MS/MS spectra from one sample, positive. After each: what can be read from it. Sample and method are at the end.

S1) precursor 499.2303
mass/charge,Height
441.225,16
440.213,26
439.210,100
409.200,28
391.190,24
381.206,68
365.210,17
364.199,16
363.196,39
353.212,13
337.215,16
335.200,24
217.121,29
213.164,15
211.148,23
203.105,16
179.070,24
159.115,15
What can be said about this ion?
Ion formula probably C26H36NaO8+. Retention time: 4.3 min.
Peaks: 441.225 C26H33O6+ (loss of H3NaO2) | 439.210 C26H31O6+ (loss of H5NaO2) | 409.200 C25H29O5+ (loss of CH7NaO3) | 365.210 C24H29O3+ | 337.215 C23H29O2+ | 335.200 C23H27O2+ | 217.121 C14H17O2+ | 179.070 C10H11O3+ | 159.115 C12H15+

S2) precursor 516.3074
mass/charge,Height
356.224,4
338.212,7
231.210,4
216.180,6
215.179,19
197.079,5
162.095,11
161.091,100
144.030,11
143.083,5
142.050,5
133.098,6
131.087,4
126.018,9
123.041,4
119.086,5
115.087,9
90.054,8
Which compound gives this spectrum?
Low-mass fragments fit 161.091 C6H13N2O3+, 126.018 C5H4NO3+, 90.054 C3H8NO2+. No confident formula. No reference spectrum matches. Retention time: 4.3 min.

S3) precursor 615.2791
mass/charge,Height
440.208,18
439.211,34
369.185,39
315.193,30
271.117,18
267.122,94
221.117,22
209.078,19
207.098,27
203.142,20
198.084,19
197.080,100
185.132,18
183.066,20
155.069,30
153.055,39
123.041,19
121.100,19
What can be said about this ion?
Low-mass fragments fit 155.069 C8H11O3+, 121.100 C9H13+. No confident formula. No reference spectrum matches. Retention time: 4.3 min.

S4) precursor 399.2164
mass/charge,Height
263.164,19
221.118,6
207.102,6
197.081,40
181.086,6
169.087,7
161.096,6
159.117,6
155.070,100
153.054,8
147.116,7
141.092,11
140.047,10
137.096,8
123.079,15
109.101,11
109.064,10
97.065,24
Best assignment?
The ion is C24H31O5+. Class: Fatty Acyls. Retention time: 4.3 min.
Peaks: 263.164 C16H23O3+ | 181.086 C10H13O3+ | 161.096 C11H13O+ | 159.117 C12H15+ | 155.070 C8H11O3+ | 153.054 C8H9O3+ | 147.116 C11H15+ | 137.096 C9H13O+ | 109.101 C8H13+ | 109.064 C7H9O+ | 97.065 C6H9O+
Chance of each structure: 22% Penicyrone B, COc1c(C)c(C(C)(O)C=C(C)C(O)C(C)=CC2(C)OC(C)C3(C)OC23)oc(=O)c1C as [M+H-2H2O]+ | 19% Verrucosidin, COc1c(C)c(C2(C)OC2C(C)=CC(C)=CC2(C)OC(C)C3(C)OC23)oc(=O)c1C as [M+H-H2O]+ | 16% Verrucosidinol, COc1c(C)c(C(C)(O)C(O)C(C)=CC(C)=CC2(C)OC(C)C3(C)OC23)oc(=O)c1C as [M+H-2H2O]+ | 43% none of these

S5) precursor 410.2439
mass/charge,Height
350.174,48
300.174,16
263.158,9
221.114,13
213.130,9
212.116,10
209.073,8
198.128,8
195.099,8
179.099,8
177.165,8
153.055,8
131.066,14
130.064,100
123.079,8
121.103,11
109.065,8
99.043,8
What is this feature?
Ion formula probably C24H32N3O3+. Class: Indoles and derivatives. Retention time: 4.4 min.
Peaks: 350.174 C22H24NO3+ (loss of C2H8N2) | 300.174 C22H22N+ | 153.055 C8H9O3+ | 130.064 C9H8N+ | 109.065 C7H9O+
Chance of each structure for C24H31N3O3 [M+H]+: 30% Verrucofortine, C=CC(C)(C)C12CC3C(=O)NC(CC(C)C)C(=O)N3C1N(C(C)=O)c1ccccc12 | 6% C=CC(C)(C)C12CC3C(=O)NC(C(C)CC)C(=O)N3C1N(C(C)=O)c1ccccc12 | 64% none of these

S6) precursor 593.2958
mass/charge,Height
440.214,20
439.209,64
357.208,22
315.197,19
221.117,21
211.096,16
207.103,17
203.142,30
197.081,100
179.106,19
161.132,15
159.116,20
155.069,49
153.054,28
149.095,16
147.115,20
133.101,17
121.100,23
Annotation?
Low-mass fragments fit 161.132 C12H17+, 159.116 C12H15+, 155.069 C8H11O3+, 153.054 C8H9O3+, 149.095 C10H13O+, 133.101 C10H13+. No confident formula. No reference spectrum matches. Retention time: 4.3 min.

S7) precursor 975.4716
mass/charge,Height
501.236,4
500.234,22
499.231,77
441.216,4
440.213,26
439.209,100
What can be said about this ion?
C52H72NaO16+; most likely C26H36O8 as [2M+Na]+. No structure assigned. This ion alone may not settle the call. Retention time: 4.2 min.
Peaks: 499.231 C28H35O8+ | 439.209 C26H31O6+

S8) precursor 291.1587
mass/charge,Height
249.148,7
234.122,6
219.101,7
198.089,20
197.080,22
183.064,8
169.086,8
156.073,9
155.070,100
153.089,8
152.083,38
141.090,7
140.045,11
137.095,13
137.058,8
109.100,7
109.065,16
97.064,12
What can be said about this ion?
C17H23O4+; most likely C17H22O4 as [M+H]+. No structure assigned. Class: Pyrans. Retention time: 4.2 min.
Peaks: 249.148 C15H21O3+ (loss of C2H2O) | 219.101 C13H15O3+ (loss of C4H8O) | 198.089 C10H14O4+• | 183.064 C9H11O4+ | 169.086 C9H13O3+ | 155.070 C8H11O3+ | 152.083 C9H12O2+• | 141.090 C8H13O2+ | 137.095 C9H13O+ | 137.058 C8H9O2+ | 109.100 C8H13+ | 109.065 C7H9O+ | 97.064 C6H9O+

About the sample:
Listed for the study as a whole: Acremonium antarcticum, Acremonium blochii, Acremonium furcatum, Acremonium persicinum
Acquired on: impact HD
Preparation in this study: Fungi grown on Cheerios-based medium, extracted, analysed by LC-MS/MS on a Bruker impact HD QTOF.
Medium: Cheerios-based medium
Method: LC-MS/MS, Bruker impact HD
Project: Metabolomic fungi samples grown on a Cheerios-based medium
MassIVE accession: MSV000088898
